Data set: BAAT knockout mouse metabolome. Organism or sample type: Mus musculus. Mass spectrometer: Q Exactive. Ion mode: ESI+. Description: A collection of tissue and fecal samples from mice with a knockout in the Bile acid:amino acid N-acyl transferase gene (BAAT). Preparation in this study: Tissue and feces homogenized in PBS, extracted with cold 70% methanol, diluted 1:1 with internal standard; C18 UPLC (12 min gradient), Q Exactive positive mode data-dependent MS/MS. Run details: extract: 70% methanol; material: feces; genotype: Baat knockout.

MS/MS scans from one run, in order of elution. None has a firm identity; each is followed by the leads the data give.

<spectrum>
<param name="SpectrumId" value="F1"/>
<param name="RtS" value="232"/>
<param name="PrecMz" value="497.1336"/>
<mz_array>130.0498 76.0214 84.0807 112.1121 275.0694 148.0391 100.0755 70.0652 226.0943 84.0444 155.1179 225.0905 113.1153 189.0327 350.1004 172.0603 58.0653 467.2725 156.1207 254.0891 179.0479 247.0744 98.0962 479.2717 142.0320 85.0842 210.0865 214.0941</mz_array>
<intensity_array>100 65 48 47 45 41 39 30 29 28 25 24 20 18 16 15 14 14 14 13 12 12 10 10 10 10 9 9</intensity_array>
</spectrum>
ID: Tentative composition C20H25N4O9S+. Confidence 0.57.
Peaks:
  254.0891 C11H14N2O5+•
  226.0943 C10H14N2O4+•
  210.0865 C9H12N3O3+
  179.0479 C5H11N2O3S+
  172.0603 C7H10NO4+
  155.1179 C8H15N2O+
  148.0391 C8H6NO2+
  142.0320 C6H8NOS+
  130.0498 C5H8NO3+
  112.1121 C7H14N+
  100.0755 C5H10NO+
  98.0962 C6H12N+
  84.0807 C5H10N+
  84.0444 C4H6NO+
  76.0214 C2H6NS+
  70.0652 C4H8N+
  58.0653 C3H8N+

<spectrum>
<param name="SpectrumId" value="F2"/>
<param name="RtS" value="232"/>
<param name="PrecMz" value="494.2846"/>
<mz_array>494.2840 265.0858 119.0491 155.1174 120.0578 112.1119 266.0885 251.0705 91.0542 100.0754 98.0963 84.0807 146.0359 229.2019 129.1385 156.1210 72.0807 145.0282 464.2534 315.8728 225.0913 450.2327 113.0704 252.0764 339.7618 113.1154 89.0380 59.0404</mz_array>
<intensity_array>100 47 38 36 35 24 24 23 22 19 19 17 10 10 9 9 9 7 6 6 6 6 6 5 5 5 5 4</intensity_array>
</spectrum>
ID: C28H37N4O4+; most likely C28H36N4O4 as [M+H]+. No structure assigned. What was isolated is the M+1 isotope of that ion. Confidence 0.71.

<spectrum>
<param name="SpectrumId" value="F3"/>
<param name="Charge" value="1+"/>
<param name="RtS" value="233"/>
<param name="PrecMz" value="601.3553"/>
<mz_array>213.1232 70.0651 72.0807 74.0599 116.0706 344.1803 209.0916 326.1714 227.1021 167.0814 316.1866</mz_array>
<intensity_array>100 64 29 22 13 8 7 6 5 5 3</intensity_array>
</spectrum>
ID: Tentative composition C27H49N6O9+. Confidence 0.88.
Peaks:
  326.1714 C15H24N3O5+
  227.1021 C10H15N2O4+
  213.1232 C10H17N2O3+
  209.0916 C10H13N2O3+
  167.0814 C8H11N2O2+
  116.0706 C5H10NO2+
  74.0599 C3H8NO+
  72.0807 C4H10N+
  70.0651 C4H8N+

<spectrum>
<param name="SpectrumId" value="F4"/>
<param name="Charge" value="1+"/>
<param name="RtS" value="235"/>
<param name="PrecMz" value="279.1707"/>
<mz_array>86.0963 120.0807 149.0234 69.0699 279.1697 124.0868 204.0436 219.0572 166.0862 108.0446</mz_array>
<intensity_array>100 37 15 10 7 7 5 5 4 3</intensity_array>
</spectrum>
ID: Tentatively H-Leu-Phe-OH, CC(C)CC(N)C(=O)NC(Cc1ccccc1)C(=O)O or a related isomer (C15H22N2O3, [M+H]+). Confidence 0.51.
Chance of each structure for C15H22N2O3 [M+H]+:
  H-Leu-Phe-OH, CC(C)CC(N)C(=O)NC(Cc1ccccc1)C(=O)O: 51%
  H-Ile-Phe, CCC(C)C(N)C(=O)NC(Cc1ccccc1)C(=O)O: 6%
  other: 43%
Peaks:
  279.1697 C15H23N2O3+ precursor
  149.0234 C8H5O3+
  120.0807 C8H10N+
  86.0963 C5H12N+
  69.0699 C5H9+

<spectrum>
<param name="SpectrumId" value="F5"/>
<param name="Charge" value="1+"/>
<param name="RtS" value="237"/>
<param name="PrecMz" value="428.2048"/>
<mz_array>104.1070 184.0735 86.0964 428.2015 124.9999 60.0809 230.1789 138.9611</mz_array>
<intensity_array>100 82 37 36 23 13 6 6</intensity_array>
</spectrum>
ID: Probably LPC 9:1;O2, C17H34NO9P, as [M+H]+. Confidence 0.77.
Peaks:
  428.2015 C17H35NO9P+ precursor
  184.0735 C5H15NO4P+
  124.9999 C2H6O4P+
  104.1070 C5H14NO+
  86.0964 C5H12N+
  60.0809 C3H10N+

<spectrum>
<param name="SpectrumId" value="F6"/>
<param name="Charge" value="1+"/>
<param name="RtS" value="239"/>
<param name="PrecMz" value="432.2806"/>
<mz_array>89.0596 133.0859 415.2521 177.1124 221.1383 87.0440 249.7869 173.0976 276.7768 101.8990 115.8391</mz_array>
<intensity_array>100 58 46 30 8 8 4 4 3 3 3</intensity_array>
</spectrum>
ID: [M+NH4]+ of C18H38O10, probably Nonaethylene glycol, OCCOCCOCCOCCOCCOCCOCCOCCOCCO. Likely class: Organooxygen compounds. Confidence 0.87.
Chance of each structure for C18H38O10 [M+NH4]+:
  Nonaethylene glycol, OCCOCCOCCOCCOCCOCCOCCOCCOCCO: 87%
  other: 13%
Peaks:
  415.2521 C18H39O10+ (loss of NH3)
  221.1383 C10H21O5+ (*CCOCCOCCOCCOCCO)
  177.1124 C8H17O4+ (*CCOCCOCCOCCO)
  133.0859 C6H13O3+ (*CCOCCOCCO)
  89.0596 C4H9O2+ (*CCOCCO)
  87.0440 C4H7O2+

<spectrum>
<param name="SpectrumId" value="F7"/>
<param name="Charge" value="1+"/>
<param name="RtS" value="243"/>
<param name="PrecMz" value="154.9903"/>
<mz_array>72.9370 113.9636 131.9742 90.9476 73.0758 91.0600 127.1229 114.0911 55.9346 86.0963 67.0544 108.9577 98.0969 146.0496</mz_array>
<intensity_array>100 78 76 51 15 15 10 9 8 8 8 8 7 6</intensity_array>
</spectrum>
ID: Likely inorganic or metal-containing ion. Confidence 0.80.

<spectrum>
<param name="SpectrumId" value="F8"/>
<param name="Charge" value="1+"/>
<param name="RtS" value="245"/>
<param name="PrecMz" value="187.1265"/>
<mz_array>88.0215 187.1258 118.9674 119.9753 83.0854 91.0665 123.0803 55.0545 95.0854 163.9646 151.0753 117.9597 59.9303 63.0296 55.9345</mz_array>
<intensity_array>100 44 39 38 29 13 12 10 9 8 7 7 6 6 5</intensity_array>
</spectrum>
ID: [M+H]+ of C9H18N2S, probably 3-cyclohexyl-1,1-dimethylthiourea, CN(C)C(=S)NC1CCCCC1. Confidence 0.72.
Chance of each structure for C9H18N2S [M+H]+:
  3-cyclohexyl-1,1-dimethylthiourea, CN(C)C(=S)NC1CCCCC1: 72%
  other: 28%
Peaks:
  187.1258 C9H19N2S+ precursor
  95.0854 C7H11+ (loss of C2H8N2S)
  88.0215 C3H6NS+ (loss of C6H13N)
  83.0854 C6H11+ (*C1CCCCC1)
  55.0545 C4H7+

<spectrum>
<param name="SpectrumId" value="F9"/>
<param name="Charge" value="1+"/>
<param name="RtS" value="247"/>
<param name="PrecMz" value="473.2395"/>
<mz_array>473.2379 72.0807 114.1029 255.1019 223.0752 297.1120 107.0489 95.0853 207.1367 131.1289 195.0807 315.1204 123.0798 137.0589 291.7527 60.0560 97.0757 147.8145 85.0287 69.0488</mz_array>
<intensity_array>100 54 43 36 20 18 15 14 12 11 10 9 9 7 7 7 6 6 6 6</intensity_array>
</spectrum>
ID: C24H33N4O6+; most likely C24H32N4O6 as [M+H]+. No structure assigned. Confidence 0.88.
Peaks:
  473.2379 C24H33N4O6+ precursor
  315.1204 C16H17N3O4+•
  297.1120 C18H17O4+
  255.1019 C16H15O3+
  223.0752 C15H11O2+
  207.1367 C11H17N3O+•
  195.0807 C14H11O+
  137.0589 C8H9O2+
  131.1289 C5H15N4+
  123.0798 C8H11O+
  114.1029 C5H12N3+
  107.0489 C7H7O+
  97.0757 C5H9N2+
  95.0853 C7H11+
  85.0287 C4H5O2+
  72.0807 C4H10N+

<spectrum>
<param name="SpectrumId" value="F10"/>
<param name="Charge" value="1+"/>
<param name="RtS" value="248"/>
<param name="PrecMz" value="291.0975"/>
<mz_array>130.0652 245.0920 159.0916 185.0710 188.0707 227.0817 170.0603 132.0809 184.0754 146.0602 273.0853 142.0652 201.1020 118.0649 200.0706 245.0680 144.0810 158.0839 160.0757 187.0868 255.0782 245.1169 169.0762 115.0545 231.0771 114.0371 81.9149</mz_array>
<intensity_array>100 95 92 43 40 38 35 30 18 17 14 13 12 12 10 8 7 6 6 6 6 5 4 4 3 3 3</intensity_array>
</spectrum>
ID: Tentatively Malonyltryptophan, O=C(O)CC(=O)NC(Cc1c[nH]c2ccccc12)C(=O)O (C14H14N2O5, [M+H]+). Confidence 0.68.
Chance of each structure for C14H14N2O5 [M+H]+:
  Malonyltryptophan, O=C(O)CC(=O)NC(Cc1c[nH]c2ccccc12)C(=O)O: 68%
  other: 32%
Peaks:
  245.0920 C13H13N2O3+ (loss of CH2O2)
  227.0817 C13H11N2O2+ (loss of CH2O2 + H2O)
  201.1020 C12H13N2O+ (loss of C2H2O4)
  200.0706 C12H10NO2+ (loss of C2H5NO3)
  188.0707 C11H10NO2+
  187.0868 C11H11N2O+
  185.0710 C11H9N2O+
  184.0754 C12H10NO+
  170.0603 C11H8NO+
  169.0762 C11H9N2+
  160.0757 C10H10NO+
  159.0916 C10H11N2+
  146.0602 C9H8NO+
  144.0810 C10H10N+
  142.0652 C10H8N+
  132.0809 C9H10N+
  130.0652 C9H8N+
  118.0649 C8H8N+
  115.0545 C9H7+

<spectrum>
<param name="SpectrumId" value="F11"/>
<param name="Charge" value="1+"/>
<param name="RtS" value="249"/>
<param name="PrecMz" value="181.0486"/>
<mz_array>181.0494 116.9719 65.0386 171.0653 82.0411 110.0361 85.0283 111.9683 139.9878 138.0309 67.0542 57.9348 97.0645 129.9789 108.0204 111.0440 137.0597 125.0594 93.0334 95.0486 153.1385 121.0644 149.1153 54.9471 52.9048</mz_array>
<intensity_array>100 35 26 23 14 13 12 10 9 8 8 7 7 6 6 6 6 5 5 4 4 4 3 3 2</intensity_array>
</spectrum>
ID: Tentatively Syringic acid, COc1cc(C(=O)O)cc(OC)c1O (C9H10O5, [M+H-H2O]+). Confidence 0.70.
Chance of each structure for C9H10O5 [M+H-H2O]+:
  Syringic acid, COc1cc(C(=O)O)cc(OC)c1O: 70%
  3-Hydroxy-4,5-dimethoxybenzoic acid, COc1cc(C(=O)O)cc(O)c1OC: 5%
  other: 25%
Peaks:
  181.0494 C9H9O4+ precursor
  138.0309 C7H6O3+•
  137.0597 C8H9O2+ (loss of CO2)
  125.0594 C7H9O2+ (loss of C2O2)
  111.0440 C6H7O2+ (loss of C3H2O2)
  110.0361 C6H6O2+•
  108.0204 C6H4O2+•
  97.0645 C6H9O+ (loss of C3O3)
  95.0486 C6H7O+ (loss of C3H2O3)
  93.0334 C6H5O+ (loss of C3H4O3)
  85.0283 C4H5O2+ (loss of C5H4O2)
  67.0542 C5H7+
  65.0386 C5H5+

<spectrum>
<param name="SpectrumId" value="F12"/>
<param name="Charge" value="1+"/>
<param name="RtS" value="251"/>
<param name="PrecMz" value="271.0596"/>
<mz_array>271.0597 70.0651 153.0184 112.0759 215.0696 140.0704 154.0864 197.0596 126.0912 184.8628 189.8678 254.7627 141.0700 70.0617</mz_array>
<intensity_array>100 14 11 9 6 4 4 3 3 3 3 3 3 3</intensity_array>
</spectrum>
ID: Precursor loses C2H2O3 to 197.0596. Small ions: 154.0864 C8H12NO2+, 141.0700 C11H9+, 140.0704 C7H10NO2+, 126.0912 C7H12NO+, 112.0759 C6H10NO+, 70.0651 C4H8N+. No confident formula. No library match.

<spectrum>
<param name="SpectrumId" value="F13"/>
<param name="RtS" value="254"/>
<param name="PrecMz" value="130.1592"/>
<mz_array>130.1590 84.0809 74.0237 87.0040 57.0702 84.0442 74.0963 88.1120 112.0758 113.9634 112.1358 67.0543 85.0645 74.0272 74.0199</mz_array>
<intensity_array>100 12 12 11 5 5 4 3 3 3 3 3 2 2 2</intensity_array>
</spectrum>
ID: The ion is C8H20N+.

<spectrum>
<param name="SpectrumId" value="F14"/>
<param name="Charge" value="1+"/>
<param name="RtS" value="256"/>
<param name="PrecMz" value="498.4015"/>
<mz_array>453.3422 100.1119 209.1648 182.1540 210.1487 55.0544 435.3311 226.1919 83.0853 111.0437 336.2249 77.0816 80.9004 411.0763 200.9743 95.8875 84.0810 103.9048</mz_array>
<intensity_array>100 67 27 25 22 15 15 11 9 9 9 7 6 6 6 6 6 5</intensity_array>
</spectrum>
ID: Tentative composition C25H56NO8+. The call may need more than this one scan. Confidence 0.56.
Peaks:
  453.3422 C23H49O8+ (loss of C2H7N)
  435.3311 C23H47O7+ (loss of C2H9NO)
  210.1487 C12H20NO2+
  182.1540 C11H20NO+
  111.0437 C6H7O2+
  83.0853 C6H11+
  55.0544 C4H7+

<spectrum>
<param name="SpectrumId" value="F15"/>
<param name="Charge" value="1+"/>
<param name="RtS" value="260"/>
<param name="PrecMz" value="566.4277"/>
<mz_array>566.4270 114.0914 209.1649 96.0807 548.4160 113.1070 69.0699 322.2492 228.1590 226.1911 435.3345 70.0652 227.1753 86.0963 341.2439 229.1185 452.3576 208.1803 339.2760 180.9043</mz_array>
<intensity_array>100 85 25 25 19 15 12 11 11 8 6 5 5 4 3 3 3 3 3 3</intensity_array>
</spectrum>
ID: Tentative composition C30H56N5O5+. Confidence 0.59.
Chance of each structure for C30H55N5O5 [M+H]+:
  O=C1CCCCCNC(=O)CCCCCNC(=O)CCCCCNC(=O)CCCCCNC(=O)CCCCCN1: 48%
  other: 52%
Peaks:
  566.4270 C30H56N5O5+ precursor
  548.4160 C30H54N5O4+ (loss of H2O)
  341.2439 C18H33N2O4+
  322.2492 C18H32N3O2+
  228.1590 C12H22NO3+
  227.1753 C12H23N2O2+
  226.1911 C12H24N3O+
  209.1649 C12H21N2O+
  114.0914 C6H12NO+
  113.1070 C6H13N2+
  96.0807 C6H10N+
  86.0963 C5H12N+
  70.0652 C4H8N+
  69.0699 C5H9+

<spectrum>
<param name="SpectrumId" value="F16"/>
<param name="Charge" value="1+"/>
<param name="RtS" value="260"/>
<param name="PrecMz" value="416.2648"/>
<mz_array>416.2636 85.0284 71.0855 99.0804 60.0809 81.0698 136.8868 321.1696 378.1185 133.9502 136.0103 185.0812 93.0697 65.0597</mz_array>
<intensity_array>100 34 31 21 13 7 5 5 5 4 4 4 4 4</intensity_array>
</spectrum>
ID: A weak lead: CAR 14:2;O3, C21H37NO7, [M+H]+. A better scan would help confirm this. Confidence 0.53.
Peaks:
  416.2636 C21H38NO7+ precursor
  321.1696 C18H25O5+ (loss of C3H13NO2)
  185.0812 C9H13O4+
  99.0804 C6H11O+
  93.0697 C7H9+
  85.0284 C4H5O2+
  81.0698 C6H9+
  71.0855 C5H11+
  60.0809 C3H10N+

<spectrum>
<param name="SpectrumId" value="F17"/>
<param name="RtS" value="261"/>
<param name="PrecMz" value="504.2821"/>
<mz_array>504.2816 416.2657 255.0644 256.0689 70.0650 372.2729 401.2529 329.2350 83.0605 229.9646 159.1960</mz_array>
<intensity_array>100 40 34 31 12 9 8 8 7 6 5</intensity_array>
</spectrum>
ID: C25H38N5O6+; most likely C25H37N5O6 as [M+H]+. No structure assigned. A better scan would help confirm this. Confidence 0.84.
Chance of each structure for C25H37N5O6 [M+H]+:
  CCC(C)C(NC(=O)CN)C(=O)NC(Cc1ccccc1)C(=O)N1CCCC1C(=O)NC(C)C(=O)O (in silico): 15%
  other: 85%
Peaks:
  504.2816 C25H38N5O6+ precursor
  416.2657 C22H34N5O3+ (loss of C3H4O3)
  401.2529 C22H33N4O3+
  329.2350 C21H31NO2+•
  256.0689 C10H12N2O6+•
  255.0644 C15H11O4+
  83.0605 C4H7N2+
  70.0650 C4H8N+

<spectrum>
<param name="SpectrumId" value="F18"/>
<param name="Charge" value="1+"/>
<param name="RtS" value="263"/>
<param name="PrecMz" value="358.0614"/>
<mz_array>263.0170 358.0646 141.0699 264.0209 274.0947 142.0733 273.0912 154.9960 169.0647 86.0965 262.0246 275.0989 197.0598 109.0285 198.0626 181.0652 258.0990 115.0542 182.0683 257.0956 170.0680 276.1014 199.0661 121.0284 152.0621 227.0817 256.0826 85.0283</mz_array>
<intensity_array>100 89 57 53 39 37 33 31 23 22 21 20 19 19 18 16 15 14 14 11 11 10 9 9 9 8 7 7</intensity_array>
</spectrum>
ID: Likely metal adduct ion. Confidence 0.66.

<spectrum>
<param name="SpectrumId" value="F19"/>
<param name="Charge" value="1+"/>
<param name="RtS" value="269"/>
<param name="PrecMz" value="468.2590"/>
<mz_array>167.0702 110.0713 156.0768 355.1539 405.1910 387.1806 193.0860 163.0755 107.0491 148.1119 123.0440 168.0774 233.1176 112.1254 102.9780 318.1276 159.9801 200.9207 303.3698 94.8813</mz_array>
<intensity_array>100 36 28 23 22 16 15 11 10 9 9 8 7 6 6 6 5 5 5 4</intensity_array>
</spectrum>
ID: Small ions: 156.0768 C6H10N3O2+, 148.1119 C10H14N+, 123.0440 C7H7O2+, 110.0713 C5H8N3+, 107.0491 C7H7O+. No confident formula. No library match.
